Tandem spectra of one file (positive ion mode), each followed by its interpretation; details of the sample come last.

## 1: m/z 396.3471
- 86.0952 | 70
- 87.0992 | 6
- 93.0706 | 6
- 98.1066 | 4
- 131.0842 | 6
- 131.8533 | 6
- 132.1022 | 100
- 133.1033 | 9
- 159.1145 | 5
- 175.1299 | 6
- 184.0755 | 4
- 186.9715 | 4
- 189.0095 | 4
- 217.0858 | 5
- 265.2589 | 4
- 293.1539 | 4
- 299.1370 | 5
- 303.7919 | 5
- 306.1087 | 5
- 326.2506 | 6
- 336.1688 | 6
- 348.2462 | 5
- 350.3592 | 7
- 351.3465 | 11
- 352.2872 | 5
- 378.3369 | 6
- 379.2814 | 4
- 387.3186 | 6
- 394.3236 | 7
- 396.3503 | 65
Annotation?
By mass alone: 132.1022 C6H14NO2+, 93.0706 C7H9+. It comes off at 10.5 min.

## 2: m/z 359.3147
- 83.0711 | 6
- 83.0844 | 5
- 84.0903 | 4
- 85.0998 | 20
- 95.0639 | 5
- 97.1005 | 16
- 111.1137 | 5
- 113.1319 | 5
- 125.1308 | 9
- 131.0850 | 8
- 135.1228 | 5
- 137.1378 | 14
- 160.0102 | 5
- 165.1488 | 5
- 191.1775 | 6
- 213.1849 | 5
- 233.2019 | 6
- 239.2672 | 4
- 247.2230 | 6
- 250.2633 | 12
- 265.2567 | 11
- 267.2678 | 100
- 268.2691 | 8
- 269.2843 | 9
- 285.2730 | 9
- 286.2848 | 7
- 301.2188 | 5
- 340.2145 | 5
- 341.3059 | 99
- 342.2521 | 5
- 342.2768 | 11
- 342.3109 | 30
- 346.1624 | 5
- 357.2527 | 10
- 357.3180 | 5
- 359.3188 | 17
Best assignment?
Likely formula C21H42O4 ([M+H]+, ion C21H43O4+). Likely class: Glycerolipids. It comes off at 10.6 min.
Annotated peaks: 97.1005: C7H13+; 113.1319: C8H17+; 131.0850: C10H11+; 213.1849: C13H25O2+; 267.2678: C18H35O+; 269.2843: C18H37O+; 341.3059: C21H41O3+; 359.3188: C21H43O4+ precursor

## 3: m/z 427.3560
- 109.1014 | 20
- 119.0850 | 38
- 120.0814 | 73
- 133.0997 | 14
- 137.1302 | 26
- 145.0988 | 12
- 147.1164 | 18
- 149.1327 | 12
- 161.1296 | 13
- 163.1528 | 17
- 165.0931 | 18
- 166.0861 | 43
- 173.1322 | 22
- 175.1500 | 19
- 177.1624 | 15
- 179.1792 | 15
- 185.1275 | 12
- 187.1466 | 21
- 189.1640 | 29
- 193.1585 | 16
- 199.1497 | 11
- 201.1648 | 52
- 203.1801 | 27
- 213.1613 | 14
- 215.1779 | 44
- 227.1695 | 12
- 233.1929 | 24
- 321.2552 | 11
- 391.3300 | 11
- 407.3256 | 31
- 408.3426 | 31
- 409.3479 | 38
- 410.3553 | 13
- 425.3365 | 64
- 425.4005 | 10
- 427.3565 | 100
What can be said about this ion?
By mass alone: 173.1322 C13H17+, 149.1327 C11H17+, 147.1164 C11H15+, 120.0814 C8H10N+, 119.0850 C9H11+, 109.1014 C8H13+. It comes off at 10.5 min.

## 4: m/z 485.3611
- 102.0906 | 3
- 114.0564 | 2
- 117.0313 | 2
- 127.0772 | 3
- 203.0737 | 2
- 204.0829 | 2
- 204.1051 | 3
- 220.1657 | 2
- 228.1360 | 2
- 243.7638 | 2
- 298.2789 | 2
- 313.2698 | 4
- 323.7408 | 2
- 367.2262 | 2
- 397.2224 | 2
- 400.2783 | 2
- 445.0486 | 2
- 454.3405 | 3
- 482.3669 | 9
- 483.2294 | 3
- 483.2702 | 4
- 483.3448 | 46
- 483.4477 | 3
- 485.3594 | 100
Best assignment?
Best ion formula, uncertain: C29H50NaO4+. This ion alone may not settle the call. It comes off at 10.5 min.

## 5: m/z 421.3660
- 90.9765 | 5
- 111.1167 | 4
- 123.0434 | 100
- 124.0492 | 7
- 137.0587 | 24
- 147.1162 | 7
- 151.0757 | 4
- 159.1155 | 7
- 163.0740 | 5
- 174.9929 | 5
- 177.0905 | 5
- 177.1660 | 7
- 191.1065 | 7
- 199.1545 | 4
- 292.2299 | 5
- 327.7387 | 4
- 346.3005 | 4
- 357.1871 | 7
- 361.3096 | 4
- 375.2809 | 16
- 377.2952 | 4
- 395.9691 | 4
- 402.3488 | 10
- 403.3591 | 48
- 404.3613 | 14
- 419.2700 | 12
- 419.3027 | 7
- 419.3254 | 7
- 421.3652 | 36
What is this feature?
Best ion formula, uncertain: C27H49O3+. It comes off at 10.5 min.
Annotated peaks: 111.1167: C8H15+; 123.0434: C7H7O2+; 147.1162: C11H15+; 151.0757: C9H11O2+; 177.0905: C11H13O2+; 191.1065: C12H15O2+; 361.3096: C24H41O2+; 403.3591: C27H47O2+; 421.3652: C27H49O3+ precursor

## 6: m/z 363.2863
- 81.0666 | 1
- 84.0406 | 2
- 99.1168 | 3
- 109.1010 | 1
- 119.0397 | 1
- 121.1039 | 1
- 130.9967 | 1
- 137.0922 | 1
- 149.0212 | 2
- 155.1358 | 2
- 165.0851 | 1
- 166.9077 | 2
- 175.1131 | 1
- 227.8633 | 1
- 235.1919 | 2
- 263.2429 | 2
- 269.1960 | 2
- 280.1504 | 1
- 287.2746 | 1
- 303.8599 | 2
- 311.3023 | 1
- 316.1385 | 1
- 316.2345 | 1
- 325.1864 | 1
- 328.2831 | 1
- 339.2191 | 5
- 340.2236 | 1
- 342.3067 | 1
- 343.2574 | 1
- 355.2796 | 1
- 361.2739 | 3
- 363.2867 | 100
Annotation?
Composition C21H40NaO3+; not identified further. This ion alone may not settle the call. It comes off at 10.5 min.

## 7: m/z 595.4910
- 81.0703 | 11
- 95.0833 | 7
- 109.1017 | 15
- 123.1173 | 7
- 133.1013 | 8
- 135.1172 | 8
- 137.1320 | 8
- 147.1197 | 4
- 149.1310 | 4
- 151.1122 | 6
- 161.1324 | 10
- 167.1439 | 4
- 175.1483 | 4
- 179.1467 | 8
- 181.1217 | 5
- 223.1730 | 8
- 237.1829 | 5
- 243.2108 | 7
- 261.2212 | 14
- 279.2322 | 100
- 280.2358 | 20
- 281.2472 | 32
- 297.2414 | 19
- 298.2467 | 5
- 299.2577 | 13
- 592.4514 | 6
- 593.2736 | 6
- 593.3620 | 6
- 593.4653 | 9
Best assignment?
Likely formula C36H66O6 ([M+H]+, ion C36H67O6+). It comes off at 10.6 min.
Ranked candidates for C36H66O6 [M+H]+: CCCCCCC(O)CC1OC1CCCCCCCC(=O)OC(CC=CCCCCCCCC(=O)O)CCCCCC: 0.07; not listed: 0.93
Annotated peaks: 81.0703: C6H9+; 109.1017: C8H13+; 123.1173: C9H15+; 133.1013: C10H13+; 135.1172: C10H15+; 137.1320: C10H17+; 151.1122: C10H15O+; 161.1324: C12H17+; 167.1439: C11H19O+; 175.1483: C13H19+; 181.1217: C11H17O2+; 243.2108: C18H27+; 261.2212: C18H29O+; 279.2322: C18H31O2+; 281.2472: C18H33O2+; 297.2414: C18H33O3+; 299.2577: C18H35O3+

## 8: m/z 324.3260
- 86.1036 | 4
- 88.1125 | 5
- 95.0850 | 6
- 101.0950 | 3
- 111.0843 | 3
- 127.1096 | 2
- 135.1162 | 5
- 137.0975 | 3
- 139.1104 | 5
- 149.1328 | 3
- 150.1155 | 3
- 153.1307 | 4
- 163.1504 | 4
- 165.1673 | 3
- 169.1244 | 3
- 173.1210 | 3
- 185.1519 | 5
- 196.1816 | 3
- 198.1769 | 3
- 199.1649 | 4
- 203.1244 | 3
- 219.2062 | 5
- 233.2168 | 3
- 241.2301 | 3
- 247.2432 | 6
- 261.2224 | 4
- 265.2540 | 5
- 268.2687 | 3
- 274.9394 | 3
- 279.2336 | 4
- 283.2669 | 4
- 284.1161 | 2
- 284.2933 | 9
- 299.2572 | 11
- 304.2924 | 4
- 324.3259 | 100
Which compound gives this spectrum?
Best ion formula, uncertain: C21H42NO+. This scan alone may not settle the call. It comes off at 10.5 min.

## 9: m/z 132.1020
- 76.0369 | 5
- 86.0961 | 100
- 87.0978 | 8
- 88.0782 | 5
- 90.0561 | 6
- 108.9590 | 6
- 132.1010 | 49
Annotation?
Likely formula C6H13NO2 ([M+H]+, ion C6H14NO2+). This scan alone may not settle the call. It comes off at 10.7 min.
Ranked candidates for C6H13NO2 [M+H]+: Isoleucine, CCC(C)C(N)C(=O)O: 0.30; Leucine, CC(C)CC(N)C(=O)O: 0.05; not listed: 0.65
Annotated peaks: 86.0961: C5H12N+; 132.1010: C6H14NO2+ precursor

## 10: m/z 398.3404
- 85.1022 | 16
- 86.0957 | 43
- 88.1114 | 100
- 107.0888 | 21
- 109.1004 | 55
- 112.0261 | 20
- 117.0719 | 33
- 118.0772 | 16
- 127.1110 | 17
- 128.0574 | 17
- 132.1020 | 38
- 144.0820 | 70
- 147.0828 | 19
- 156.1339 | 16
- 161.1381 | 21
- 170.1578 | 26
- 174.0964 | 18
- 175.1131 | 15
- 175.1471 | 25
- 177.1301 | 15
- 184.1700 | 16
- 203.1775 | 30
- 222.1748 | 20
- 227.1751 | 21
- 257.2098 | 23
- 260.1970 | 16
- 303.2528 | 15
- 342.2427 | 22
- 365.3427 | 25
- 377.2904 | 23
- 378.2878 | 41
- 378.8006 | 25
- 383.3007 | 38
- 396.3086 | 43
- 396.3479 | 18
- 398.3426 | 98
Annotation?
Composition C27H44NO+; not identified further. This scan alone may not settle the call. It comes off at 10.7 min.

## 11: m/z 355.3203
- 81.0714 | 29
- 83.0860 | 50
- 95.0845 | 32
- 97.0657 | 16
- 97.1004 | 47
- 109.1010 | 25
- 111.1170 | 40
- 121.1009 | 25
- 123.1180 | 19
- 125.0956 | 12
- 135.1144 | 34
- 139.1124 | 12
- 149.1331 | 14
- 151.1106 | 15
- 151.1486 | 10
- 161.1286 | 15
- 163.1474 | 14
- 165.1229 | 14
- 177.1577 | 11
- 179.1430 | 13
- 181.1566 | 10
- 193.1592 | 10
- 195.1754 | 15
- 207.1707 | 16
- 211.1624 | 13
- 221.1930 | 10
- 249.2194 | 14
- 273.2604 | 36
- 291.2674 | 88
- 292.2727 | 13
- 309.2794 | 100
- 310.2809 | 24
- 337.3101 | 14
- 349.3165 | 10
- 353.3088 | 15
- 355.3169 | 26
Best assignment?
A weak lead: FA 20:1;O ethyl ester, C22H42O3, [M+H]+. It comes off at 10.5 min.
Annotated peaks: 83.0860: C6H11+; 97.0657: C6H9O+; 97.1004: C7H13+; 109.1010: C8H13+; 111.1170: C8H15+; 121.1009: C9H13+; 125.0956: C8H13O+; 139.1124: C9H15O+; 149.1331: C11H17+; 151.1486: C11H19+; 163.1474: C12H19+; 179.1430: C12H19O+; 193.1592: C13H21O+; 195.1754: C13H23O+; 291.2674: C20H35O+; 309.2794: C20H37O2+; 337.3101: C22H41O2+; 355.3169: C22H43O3+ precursor

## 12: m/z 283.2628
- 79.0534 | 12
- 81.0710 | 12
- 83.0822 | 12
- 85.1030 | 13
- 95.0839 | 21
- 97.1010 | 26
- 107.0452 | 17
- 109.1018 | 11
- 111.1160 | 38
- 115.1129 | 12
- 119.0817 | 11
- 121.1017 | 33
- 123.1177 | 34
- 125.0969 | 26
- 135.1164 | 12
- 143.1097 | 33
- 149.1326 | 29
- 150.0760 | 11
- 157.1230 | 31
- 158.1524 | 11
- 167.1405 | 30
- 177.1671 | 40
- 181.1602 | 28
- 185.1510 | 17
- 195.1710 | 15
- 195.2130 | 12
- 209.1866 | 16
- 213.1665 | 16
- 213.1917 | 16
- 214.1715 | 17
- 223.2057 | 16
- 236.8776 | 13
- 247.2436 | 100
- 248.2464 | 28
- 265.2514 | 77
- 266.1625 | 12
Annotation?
Composition C18H35O2+; not identified further. It comes off at 10.5 min.

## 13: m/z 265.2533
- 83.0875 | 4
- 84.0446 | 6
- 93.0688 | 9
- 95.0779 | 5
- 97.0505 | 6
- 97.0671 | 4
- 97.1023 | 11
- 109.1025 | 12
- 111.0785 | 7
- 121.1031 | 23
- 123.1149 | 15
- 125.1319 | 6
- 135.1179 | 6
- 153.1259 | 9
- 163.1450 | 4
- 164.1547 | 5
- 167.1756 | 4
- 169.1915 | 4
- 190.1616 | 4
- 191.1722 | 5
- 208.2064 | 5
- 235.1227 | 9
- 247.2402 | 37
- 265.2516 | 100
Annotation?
Composition C18H33O+; not identified further. It comes off at 10.4 min.

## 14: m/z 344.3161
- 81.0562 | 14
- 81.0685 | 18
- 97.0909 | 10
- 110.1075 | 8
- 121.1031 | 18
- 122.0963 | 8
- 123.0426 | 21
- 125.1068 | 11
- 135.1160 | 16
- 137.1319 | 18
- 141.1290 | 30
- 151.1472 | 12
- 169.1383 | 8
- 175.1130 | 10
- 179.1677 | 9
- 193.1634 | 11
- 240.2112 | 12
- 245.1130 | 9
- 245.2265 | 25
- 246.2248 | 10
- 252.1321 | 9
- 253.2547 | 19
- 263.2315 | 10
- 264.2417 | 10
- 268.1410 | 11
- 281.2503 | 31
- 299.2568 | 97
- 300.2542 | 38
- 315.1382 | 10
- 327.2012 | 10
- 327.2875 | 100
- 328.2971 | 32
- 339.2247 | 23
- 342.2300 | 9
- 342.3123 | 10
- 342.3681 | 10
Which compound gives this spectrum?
Composition C20H42NO3+; not identified further. It comes off at 10.6 min.

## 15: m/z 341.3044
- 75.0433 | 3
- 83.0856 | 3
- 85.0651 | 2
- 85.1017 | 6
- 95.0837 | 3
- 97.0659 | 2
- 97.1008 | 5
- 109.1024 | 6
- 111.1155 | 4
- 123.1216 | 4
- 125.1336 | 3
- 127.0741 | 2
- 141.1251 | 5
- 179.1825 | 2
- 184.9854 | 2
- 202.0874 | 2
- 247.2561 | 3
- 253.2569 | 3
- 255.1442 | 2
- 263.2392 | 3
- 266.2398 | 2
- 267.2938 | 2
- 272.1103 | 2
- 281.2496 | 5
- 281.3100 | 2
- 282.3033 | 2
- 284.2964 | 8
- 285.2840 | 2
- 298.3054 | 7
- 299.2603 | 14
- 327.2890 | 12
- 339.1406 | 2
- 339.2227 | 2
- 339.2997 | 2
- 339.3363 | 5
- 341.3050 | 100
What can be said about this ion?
Best ion formula, uncertain: C21H41O3+. It comes off at 10.6 min.

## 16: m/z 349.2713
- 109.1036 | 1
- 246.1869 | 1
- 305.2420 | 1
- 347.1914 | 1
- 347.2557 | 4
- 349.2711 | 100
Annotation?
Composition C20H38NaO3+; not identified further. This ion alone may not settle the call. It comes off at 10.5 min.

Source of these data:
Sample origin: Mus musculus
MS platform: maXis
Study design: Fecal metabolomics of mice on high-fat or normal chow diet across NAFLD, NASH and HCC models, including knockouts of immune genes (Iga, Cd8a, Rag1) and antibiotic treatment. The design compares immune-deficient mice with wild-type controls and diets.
Sample: material: feces; health: TGFbrko; treatment: normal chow diet; strain: FVB; antibiotics: none; time: 2-3 months; extract: ethanol-water (9:1); method: reverse phase C18, ESI positive, maXis Impact HD
Title: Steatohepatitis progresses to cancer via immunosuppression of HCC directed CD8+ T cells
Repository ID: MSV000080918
